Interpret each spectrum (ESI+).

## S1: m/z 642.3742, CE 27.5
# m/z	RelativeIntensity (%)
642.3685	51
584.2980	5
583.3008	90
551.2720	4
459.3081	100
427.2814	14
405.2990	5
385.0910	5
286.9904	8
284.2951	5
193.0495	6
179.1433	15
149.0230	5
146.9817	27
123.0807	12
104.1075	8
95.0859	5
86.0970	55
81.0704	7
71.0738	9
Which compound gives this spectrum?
Mass differences fit C3H9N to 583.3008. Fragments with one fitting formula: 123.0807 C8H11O+, 104.1075 C5H14NO+, 95.0859 C7H11+, 86.0970 C5H12N+, 81.0704 C6H9+. Often a marker: 86.0970 (leucine or isoleucine immonium); isomers are possible.

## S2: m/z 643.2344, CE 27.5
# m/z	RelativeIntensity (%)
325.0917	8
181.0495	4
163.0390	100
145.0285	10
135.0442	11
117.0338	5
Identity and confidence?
Formula candidates: C28H39N2O15+ 0.43; C31H40NaO13+ 0.12.

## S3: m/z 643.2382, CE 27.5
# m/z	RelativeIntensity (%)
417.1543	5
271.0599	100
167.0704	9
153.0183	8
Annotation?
Formula candidates: C33H39O13+ 0.84. The first would be C33H38O13 as [M+H]+. If C33H39O13+: fragment formulas: 417.1543 C22H25O8+, 271.0599 C15H11O5+, 167.0704 C9H11O3+, 153.0183 C7H5O4+.

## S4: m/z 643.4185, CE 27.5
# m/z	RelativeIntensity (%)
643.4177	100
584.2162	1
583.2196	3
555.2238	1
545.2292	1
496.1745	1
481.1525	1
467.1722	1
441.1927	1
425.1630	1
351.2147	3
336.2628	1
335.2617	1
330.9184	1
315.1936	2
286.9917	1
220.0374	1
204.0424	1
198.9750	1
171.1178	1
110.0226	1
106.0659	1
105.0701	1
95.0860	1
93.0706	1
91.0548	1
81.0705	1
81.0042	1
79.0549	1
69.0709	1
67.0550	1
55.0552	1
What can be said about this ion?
Tentative composition C36H60NaO8+.

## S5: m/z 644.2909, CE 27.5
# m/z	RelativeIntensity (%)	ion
435.2014	100	C23H31O8+
361.1643	61	C20H25O6+
360.1566	16	C20H24O6+•
343.1546	10	C20H23O5+
317.1389	5	C18H21O5+
315.1223	6
311.1263	5
285.1697	7	C15H25O5+
285.1100	8
283.0972	4	C17H15O4+
257.1177	5	C16H17O3+
225.0909	4	C15H13O2+
219.1003	4
207.1014	4	C12H15O3+
189.0909	25	C12H13O2+
181.0859	27	C10H13O3+
175.0756	7	C11H11O2+
167.0704	39	C9H11O3+
163.0754	7	C10H11O2+
163.0390	10	C9H7O3+
161.0960	4	C11H13O+
161.0596	13	C10H9O2+
157.0647	6	C11H9O+
155.0704	4	C8H11O3+
153.0546	4	C8H9O3+
151.0754	7	C9H11O2+
137.0598	15	C8H9O2+
131.0492	5	C9H7O+
129.0701	6	C10H9+
121.0650	5	C8H9O+
107.0497	8	C7H7O+
105.0701	4	C8H9+
95.0496	4	C6H7O+
93.0706	4	C7H9+
91.0547	6	C7H7+
85.0291	7	C4H5O2+
Best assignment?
Tentatively COc1cc(C2Oc3c(OC)cc(CCCO)cc3C2COC2OC(CO)C(O)C(O)C2O)cc(OC)c1OC(CO)CO or a related isomer (C30H42O14, [M+NH4]+).

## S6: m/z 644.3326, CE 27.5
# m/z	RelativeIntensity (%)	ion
644.3328	38	C30H56KNO9P+ (precursor)
586.2598	5
585.2592	100	C27H47KO9P+
461.2664	36
179.1425	7	C12H19O+
162.9558	24	C2H5KO4P+
86.0971	54	C5H12N+
71.0738	9
Which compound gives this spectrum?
Probably PC 22:2;O, C30H56NO9P, as [M+K]+.

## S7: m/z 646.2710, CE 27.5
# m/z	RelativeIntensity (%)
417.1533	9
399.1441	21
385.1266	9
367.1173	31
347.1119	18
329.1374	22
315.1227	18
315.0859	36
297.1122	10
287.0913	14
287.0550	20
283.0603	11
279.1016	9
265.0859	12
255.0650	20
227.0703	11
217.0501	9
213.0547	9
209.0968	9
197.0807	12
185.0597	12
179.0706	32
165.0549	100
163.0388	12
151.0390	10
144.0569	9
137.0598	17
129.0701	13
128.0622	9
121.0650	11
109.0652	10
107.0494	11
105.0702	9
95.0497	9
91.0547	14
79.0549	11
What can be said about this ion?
Fragments with one fitting formula: 129.0701 C10H9+, 121.0650 C8H9O+, 109.0652 C7H9O+, 107.0494 C7H7O+, 105.0702 C8H9+, 95.0497 C6H7O+, 91.0547 C7H7+, 79.0549 C6H7+.

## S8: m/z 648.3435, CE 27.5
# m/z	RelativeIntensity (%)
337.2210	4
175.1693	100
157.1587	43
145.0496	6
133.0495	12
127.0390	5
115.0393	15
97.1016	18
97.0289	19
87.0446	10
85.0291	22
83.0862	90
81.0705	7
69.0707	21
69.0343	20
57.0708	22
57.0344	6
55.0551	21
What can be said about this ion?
Formula candidates: C27H54NO16+ 0.54. The first would be C27H50O16 as [M+NH4]+. If C27H54NO16+: main product ions: 175.1693 C10H23O2+, 157.1587 C10H21O+, 145.0496 C6H9O4+, 133.0495 C5H9O4+, 127.0390 C6H7O3+, 115.0393 C5H7O3+, 97.1016 C7H13+, 97.0289 C5H5O2+, 87.0446 C4H7O2+, 85.0291 C4H5O2+, 83.0862 C6H11+, 81.0705 C6H9+, 69.0707 C5H9+, 69.0343 C4H5O+, 57.0708 C4H9+, 57.0344 C3H5O+, 55.0551 C4H7+.

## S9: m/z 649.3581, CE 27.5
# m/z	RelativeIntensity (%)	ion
227.0913	16	C11H15O5+
209.0808	33	C11H13O4+
195.0652	16	C10H11O4+
177.0546	42	C10H9O3+
167.0704	19	C9H11O3+
165.0547	69	C9H9O3+
151.0390	20	C8H7O3+
149.0597	16	C9H9O2+
139.0390	15	C7H7O3+
135.0441	4	C8H7O2+
131.0856	4	C10H11+
125.0238	5	C6H5O3+
123.0443	5	C7H7O2+
121.1014	4	C9H13+
121.0650	11	C8H9O+
119.0858	5	C9H11+
109.0652	5	C7H9O+
109.0288	40	C6H5O2+
107.0859	5	C8H11+
107.0495	100	C7H7O+
105.0703	8	C8H9+
103.0546	6	C8H7+
97.0290	5	C5H5O2+
95.0861	8	C7H11+
95.0497	22	C6H7O+
93.0704	15	C7H9+
91.0548	13	C7H7+
81.0706	12	C6H9+
81.0342	12	C5H5O+
79.0549	21	C6H7+
69.0342	5	C4H5O+
67.0550	14	C5H7+
59.0500	4	C3H7O+
Which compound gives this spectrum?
Tentative composition C35H53O11+.

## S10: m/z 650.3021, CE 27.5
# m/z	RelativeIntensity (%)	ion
227.0918	9	C11H15O5+
211.1327	10	C12H19O3+
209.0809	28	C11H13O4+
195.0651	10	C10H11O4+
177.0547	23	C10H9O3+
173.1174	21	C9H17O3+
167.0703	30	C9H11O3+
165.0547	72	C9H9O3+
151.0391	17	C8H7O3+
149.0596	14	C9H9O2+
139.0389	21	C7H7O3+
137.0602	7	C8H9O2+
135.0441	7	C8H7O2+
127.0392	8	C6H7O3+
125.0962	12	C8H13O+
121.0650	14	C8H9O+
109.1015	25	C8H13+
109.0652	11	C7H9O+
109.0288	29	C6H5O2+
107.0859	7	C8H11+
107.0495	100	C7H7O+
103.0547	8	C8H7+
97.1018	7	C7H13+
97.0291	7	C5H5O2+
95.0860	9	C7H11+
95.0497	26	C6H7O+
93.0704	13	C7H9+
91.0548	16	C7H7+
85.0290	14	C4H5O2+
83.0864	7	C6H11+
81.0705	15	C6H9+
81.0342	17	C5H5O+
79.0549	28	C6H7+
69.0343	10	C4H5O+
67.0550	39	C5H7+
55.0551	16	C4H7+
What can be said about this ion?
Tentative composition C29H48NO15+.

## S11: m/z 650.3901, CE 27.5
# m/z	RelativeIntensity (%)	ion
453.3004	23	C29H41O4+
435.2903	19
425.3051	60	C28H41O3+
407.2947	76	C28H39O2+
389.2841	24
379.3021	9
205.1592	11	C14H21O+
203.1431	27	C14H19O+
185.1328	14	C14H17+
177.1638	19	C13H21+
175.1484	26	C13H19+
173.1328	11	C13H17+
163.1485	14	C12H19+
161.1327	18	C12H17+
159.1169	14	C12H15+
157.1008	9	C12H13+
147.1168	14	C11H15+
145.1014	13	C11H13+
145.0497	18	C6H9O4+
135.1171	10	C10H15+
135.0806	9	C9H11O+
133.1015	15	C10H13+
131.0857	9	C10H11+
127.0391	19	C6H7O3+
121.1015	17	C9H13+
119.0858	30	C9H11+
107.0860	26	C8H11+
105.0703	19	C8H9+
97.0288	17	C5H5O2+
95.0861	21	C7H11+
93.0704	17	C7H9+
91.0546	9	C7H7+
85.0291	100	C4H5O2+
81.0705	26	C6H9+
69.0343	20	C4H5O+
61.0293	10	C2H5O2+
Which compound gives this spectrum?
Likely formula C35H52O10 ([M+NH4]+, ion C35H56NO10+).

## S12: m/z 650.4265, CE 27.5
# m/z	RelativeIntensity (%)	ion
307.1908	9	C18H27O4+
291.1954	28	C18H27O3+
289.1802	29	C18H25O3+
273.1845	24	C18H25O2+
193.1226	18	C12H17O2+
177.1279	9	C12H17O+
161.0963	10	C11H13O+
157.1014	8	C12H13+
147.0802	9	C10H11O+
135.1168	10	C10H15+
135.0806	14	C9H11O+
133.1013	19	C10H13+
131.0859	16	C10H11+
129.0701	10	C10H9+
121.1015	8	C9H13+
121.0652	11	C8H9O+
119.0854	18	C9H11+
117.0701	18	C9H9+
115.0754	19	C6H11O2+
109.0654	13	C7H9O+
107.0859	22	C8H11+
107.0493	13	C7H7O+
105.0702	25	C8H9+
97.0653	100	C6H9O+
95.0861	11	C7H11+
95.0496	15	C6H7O+
93.0704	27	C7H9+
91.0547	31	C7H7+
83.0862	10	C6H11+
81.0706	40	C6H9+
79.0549	46	C6H7+
71.0499	12	C4H7O+
69.0707	35	C5H9+
67.0551	34	C5H7+
55.0551	19	C4H7+
55.0187	10	C3H3O+
Identity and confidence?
Likely formula C36H56O9 ([M+NH4]+, ion C36H60NO9+).

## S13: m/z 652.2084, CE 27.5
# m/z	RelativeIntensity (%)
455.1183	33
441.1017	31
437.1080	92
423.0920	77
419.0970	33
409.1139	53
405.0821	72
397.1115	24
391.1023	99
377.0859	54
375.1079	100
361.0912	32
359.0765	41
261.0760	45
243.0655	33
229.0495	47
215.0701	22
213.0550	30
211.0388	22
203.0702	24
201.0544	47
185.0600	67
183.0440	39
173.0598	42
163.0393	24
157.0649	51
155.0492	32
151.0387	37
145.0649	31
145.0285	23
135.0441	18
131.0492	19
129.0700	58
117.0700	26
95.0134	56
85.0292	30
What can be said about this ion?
Fragments with one fitting formula: 129.0700 C10H9+, 117.0700 C9H9+, 95.0134 C5H3O2+.

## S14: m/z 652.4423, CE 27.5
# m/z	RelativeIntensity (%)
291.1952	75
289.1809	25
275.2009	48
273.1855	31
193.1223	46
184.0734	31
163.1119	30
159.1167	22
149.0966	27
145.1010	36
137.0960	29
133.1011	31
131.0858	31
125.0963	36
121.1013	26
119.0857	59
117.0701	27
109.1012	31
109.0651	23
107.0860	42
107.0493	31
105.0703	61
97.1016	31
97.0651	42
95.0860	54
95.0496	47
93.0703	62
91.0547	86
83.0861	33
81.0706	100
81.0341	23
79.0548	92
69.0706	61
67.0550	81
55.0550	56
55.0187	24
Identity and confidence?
Fragments with one fitting formula: 163.1119 C11H15O+, 159.1167 C12H15+, 149.0966 C10H13O+, 137.0960 C9H13O+, 133.1011 C10H13+, 131.0858 C10H11+, 125.0963 C8H13O+, 121.1013 C9H13+, 119.0857 C9H11+, 117.0701 C9H9+, 109.1012 C8H13+, 109.0651 C7H9O+, 107.0860 C8H11+, 107.0493 C7H7O+, 105.0703 C8H9+, 97.1016 C7H13+, 97.0651 C6H9O+, 95.0860 C7H11+, 95.0496 C6H7O+, 93.0703 C7H9+, 91.0547 C7H7+, 83.0861 C6H11+, 81.0341 C5H5O+, 79.0548 C6H7+. Often a marker: 91.0547 (benzyl or tropylium); isomers are possible.

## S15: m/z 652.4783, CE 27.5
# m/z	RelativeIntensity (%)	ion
487.3419	7
307.2267	8	C19H31O3+
293.2109	50	C18H29O3+
275.2004	100	C18H27O2+
257.1898	14	C18H25O+
239.1786	7
223.1324	11	C13H19O3+
163.1118	18	C11H15O+
159.1169	11	C12H15+
149.0961	18	C10H13O+
147.1166	12	C11H15+
145.1012	16	C11H13+
135.1174	8	C10H15+
133.1012	22	C10H13+
131.0856	13	C10H11+
123.0805	6	C8H11O+
121.1014	13	C9H13+
119.0857	22	C9H11+
117.0700	10	C9H9+
109.1015	11	C8H13+
107.0859	15	C8H11+
107.0496	8	C7H7O+
105.0702	28	C8H9+
97.1016	7	C7H13+
97.0653	8	C6H9O+
95.0860	19	C7H11+
95.0496	17	C6H7O+
93.0704	26	C7H9+
91.0548	24	C7H7+
83.0861	19	C6H11+
81.0705	27	C6H9+
79.0549	24	C6H7+
71.0499	8	C4H7O+
69.0706	13	C5H9+
67.0550	25	C5H7+
55.0551	20	C4H7+
Best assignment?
Tentative composition C37H66NO8+.

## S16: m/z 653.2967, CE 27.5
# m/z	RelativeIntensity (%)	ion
653.2963	100	C37H41N4O7+ (precursor)
594.2828	19
579.2604	40	C34H35N4O5+
535.2699	37
504.2461	7
503.2451	81
488.2222	12	C33H30NO3+
479.2466	17	C32H33NO3+•
477.2264	7
465.2293	71
445.0480	6
436.1852	9
433.2017	13	C27H29O5+
421.2384	21
420.2310	14
406.2155	16
405.2072	18
399.0478	7
391.1931	10	C26H23N4+
356.0138	9
132.9577	6
117.9336	5
67.0551	7	C5H7+
Which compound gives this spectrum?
Likely formula C37H40N4O7 ([M+H]+, ion C37H41N4O7+).
